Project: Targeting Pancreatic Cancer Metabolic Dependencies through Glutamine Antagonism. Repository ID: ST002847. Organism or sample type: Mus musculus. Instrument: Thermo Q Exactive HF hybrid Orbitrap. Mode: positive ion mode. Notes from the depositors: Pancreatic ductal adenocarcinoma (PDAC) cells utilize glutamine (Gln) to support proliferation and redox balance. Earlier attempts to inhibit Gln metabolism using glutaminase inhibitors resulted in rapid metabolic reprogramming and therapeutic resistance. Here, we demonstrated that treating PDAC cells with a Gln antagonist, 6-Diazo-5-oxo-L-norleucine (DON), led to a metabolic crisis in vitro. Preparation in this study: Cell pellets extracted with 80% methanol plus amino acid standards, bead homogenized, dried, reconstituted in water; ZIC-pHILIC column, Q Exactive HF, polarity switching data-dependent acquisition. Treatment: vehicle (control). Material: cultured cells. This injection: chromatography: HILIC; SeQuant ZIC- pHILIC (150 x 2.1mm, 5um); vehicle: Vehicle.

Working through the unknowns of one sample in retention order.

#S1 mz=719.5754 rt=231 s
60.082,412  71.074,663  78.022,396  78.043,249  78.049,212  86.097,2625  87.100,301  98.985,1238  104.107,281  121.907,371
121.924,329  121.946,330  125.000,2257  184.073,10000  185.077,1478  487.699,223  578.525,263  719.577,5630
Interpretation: Lipid PC O-32:1 (C40H80NO7P, [M+H]+); chains and positions are not fixed. What was isolated is the M+1 isotope of that ion. Estimated probability 0.91.

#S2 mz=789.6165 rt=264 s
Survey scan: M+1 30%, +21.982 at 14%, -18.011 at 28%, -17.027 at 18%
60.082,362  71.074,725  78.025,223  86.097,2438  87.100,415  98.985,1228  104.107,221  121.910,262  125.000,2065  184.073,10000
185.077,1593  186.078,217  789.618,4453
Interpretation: Likely the lipid PC 36:1 (C44H86NO8P, [M+H]+). What was isolated is the M+1 isotope of that ion. Estimated probability 0.86.

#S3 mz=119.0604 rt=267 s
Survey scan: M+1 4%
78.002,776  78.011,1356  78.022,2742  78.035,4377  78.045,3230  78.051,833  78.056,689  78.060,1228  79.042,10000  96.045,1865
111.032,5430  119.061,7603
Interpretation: Not annotated.

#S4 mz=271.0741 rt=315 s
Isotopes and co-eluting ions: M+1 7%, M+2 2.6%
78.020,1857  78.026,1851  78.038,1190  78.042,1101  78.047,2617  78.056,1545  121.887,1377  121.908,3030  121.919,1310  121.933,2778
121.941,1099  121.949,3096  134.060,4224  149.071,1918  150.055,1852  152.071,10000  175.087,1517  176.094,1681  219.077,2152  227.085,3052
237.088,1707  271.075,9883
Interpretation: Neutral losses: H2S to 237.088, CO2 to 227.085.

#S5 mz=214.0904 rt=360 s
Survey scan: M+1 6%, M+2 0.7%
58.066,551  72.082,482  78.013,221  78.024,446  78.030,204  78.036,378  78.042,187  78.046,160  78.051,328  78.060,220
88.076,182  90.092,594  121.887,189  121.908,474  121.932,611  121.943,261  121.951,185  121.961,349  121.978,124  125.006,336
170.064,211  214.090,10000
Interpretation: Unknown.

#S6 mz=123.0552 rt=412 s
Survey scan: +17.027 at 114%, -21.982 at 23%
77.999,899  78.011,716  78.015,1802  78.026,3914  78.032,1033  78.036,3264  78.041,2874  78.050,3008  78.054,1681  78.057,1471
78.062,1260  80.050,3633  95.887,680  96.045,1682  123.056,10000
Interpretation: Ion formula probably C6H7N2O+. This spectrum alone may not be enough to confirm it.

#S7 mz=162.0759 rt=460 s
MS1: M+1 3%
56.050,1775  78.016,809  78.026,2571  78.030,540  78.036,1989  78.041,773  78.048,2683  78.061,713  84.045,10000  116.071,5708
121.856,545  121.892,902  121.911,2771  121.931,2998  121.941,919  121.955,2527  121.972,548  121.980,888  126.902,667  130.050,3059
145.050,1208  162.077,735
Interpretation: Tentatively Glutamic acid gamma methyl ester, COC(=O)CCC(N)C(=O)O or a related isomer (C6H11NO4, [M+H]+). Likely class: Carboxylic acids and derivatives. Estimated probability 0.58.
Peak formulas, by exact mass: m/z 162.077 C6H12NO4+ (precursor); m/z 145.050 C6H9O4+ (loss of NH3); m/z 130.050 C5H8NO3+ (loss of CH4O); m/z 116.071 C5H10NO2+ (loss of CH2O2); m/z 84.045 C4H6NO+ (loss of C2H6O3); m/z 56.050 C3H6N+
Candidates for C6H11NO4 [M+H]+, with the chance of each: Glutamic acid gamma methyl ester, COC(=O)CCC(N)C(=O)O: 34%; not listed: 66%

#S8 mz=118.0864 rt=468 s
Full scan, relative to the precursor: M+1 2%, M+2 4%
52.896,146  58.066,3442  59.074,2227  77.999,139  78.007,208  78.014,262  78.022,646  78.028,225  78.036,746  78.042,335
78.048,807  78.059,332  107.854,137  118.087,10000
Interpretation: Neutral losses: C2H4O2 to 58.066. Candidate ion formulas, none certain: C5H12NO2+ 0.11.
